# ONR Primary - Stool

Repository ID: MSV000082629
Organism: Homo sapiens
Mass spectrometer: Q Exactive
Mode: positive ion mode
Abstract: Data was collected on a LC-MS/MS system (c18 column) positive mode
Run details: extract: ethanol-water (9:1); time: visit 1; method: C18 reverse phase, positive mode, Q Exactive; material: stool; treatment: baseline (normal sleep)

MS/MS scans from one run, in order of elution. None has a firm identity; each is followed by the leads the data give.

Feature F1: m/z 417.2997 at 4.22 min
{417.2993 : 100 C26H41O4+ (precursor); 363.2674 : 94 C26H35O+; 399.2883 : 94 C26H39O3+; 381.2787 : 88 C26H37O2+; 95.0856 : 83 C7H11+; 255.1739 : 68 C18H23O+; 294.1355 : 68; 161.1329 : 67 C12H17+; 237.1635 : 53; 113.0959 : 51 C7H13O+; 109.1009 : 50 C8H13+; 81.0699 : 45 C6H9+; 345.2578 : 43 C26H33+; 209.1321 : 32 C16H17+}
Call: Best ion formula, uncertain: C26H41O4+. (p = 0.82).
Candidates for C26H40O4 [M+H]+, with the chance of each: 1alpha,25-Dihydroxy-16-ene-19-nor-24-oxovitamin D3, CC(CCC(=O)C(C)(C)O)C1=CCC2C(=CC=C3CC(O)CC(O)C3)CCCC12C, p=5%; C=C1C(=CC=C2CCCC3(C)C2CCC3C(C)CCC(O)C2CO2)CC(O)CC1O, p=5%; CC=C1C(=O)C2C(CCC3(C)C(C(C)CCC(=O)O)CCC23)C2(C)CCC(O)CC12, p=3%; other, p=87%

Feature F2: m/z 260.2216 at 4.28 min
{260.2216 : 100 C14H30NO3+ (precursor); 214.2163 : 49 C13H28NO+; 88.0756 : 49 C4H10NO+; 74.0602 : 17 C3H8NO+; 120.0654 : 8 C4H10NO3+; 242.2110 : 6 C14H28NO2+; 57.0703 : 5 C4H9+; 102.0548 : 5 C4H8NO2+; 56.0500 : 5 C3H6N+; 215.2202 : 3; 200.2012 : 3 C12H26NO+; 85.1011 : 3 C6H13+; 71.0857 : 3 C5H11+; 116.0701 : 2}
Call: Ion C14H30NO3+, likely [M+H]+ of C14H29NO3; structure open. (p = 0.99).
Candidates for C14H29NO3 [M+H]+, with the chance of each: CCCCCCCCCCN(CCO)CC(=O)O (in silico), p=7%; CCCCCCCCCCNC(C(=O)O)C(C)O, p=4%; other, p=89%

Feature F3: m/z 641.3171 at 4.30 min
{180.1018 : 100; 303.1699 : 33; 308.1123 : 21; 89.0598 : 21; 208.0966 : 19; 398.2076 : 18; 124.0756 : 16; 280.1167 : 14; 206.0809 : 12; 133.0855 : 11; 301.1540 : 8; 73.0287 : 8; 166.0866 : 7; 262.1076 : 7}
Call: Low-mass fragments fit 166.0866 C9H12NO2+, 124.0756 C7H10NO+, 89.0598 C4H9O2+, 73.0287 C3H5O2+. Commonly read as 89.0598 (polyethylene glycol unit), though other structures fit. Ranked ion formulas (unconfirmed): C33H45N4O9+ (93% of fragment height).
